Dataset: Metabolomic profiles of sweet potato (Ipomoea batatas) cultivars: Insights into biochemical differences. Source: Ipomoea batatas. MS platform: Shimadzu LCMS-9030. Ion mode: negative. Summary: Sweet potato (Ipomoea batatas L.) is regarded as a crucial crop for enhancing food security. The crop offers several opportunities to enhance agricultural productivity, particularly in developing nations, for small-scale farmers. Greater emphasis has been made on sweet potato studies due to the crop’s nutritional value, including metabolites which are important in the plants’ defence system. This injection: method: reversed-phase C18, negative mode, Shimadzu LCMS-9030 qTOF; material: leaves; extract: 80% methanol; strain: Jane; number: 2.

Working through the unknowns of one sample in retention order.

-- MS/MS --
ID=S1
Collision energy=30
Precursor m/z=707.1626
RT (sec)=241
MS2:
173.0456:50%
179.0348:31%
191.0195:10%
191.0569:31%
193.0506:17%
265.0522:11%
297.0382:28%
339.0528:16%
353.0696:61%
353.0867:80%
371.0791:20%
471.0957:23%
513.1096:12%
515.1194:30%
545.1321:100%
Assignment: The ion is C35H31O16-. This scan alone may not settle the call.

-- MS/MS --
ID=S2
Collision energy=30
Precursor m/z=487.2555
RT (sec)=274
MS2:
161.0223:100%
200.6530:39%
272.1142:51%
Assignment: Tentative composition C24H39O10-. Another ion of the same compound would help confirm this. Much of the strong signal is not assigned to this ion.

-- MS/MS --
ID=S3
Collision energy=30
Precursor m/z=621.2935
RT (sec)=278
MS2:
133.0279:29%
161.0243:100% = C9H5O3-
316.3999:12%
621.2939:94% = precursor
Assignment: Ion C32H45O12-, likely [M-H]- of C32H46O12; structure open. Likely class: Prenol lipids. This scan alone may not settle the call.

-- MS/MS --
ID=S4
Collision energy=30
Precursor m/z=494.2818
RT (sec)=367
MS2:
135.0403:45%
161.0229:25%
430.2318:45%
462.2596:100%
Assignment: Tentative composition C27H41O8-. The selected precursor is its M+1 isotope peak.

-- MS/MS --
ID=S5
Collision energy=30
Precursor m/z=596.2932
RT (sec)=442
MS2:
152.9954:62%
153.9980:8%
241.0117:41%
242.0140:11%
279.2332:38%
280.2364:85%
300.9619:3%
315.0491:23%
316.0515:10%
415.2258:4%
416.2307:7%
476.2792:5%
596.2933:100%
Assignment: The ion is C27H48O12P-. Likely class: Glycerophospholipids. The selected precursor is its M+1 isotope peak.

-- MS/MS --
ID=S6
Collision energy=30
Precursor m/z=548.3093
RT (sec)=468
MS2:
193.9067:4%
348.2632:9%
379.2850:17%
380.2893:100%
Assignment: Unknown.

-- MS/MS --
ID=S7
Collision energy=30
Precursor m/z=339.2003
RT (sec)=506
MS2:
121.5804:6%
183.0122:54% = C8H7O3S-
184.0220:27%
339.2000:100% = precursor
Assignment: Ion C19H31O3S-, likely [M-H]- of C19H32O3S; structure open.
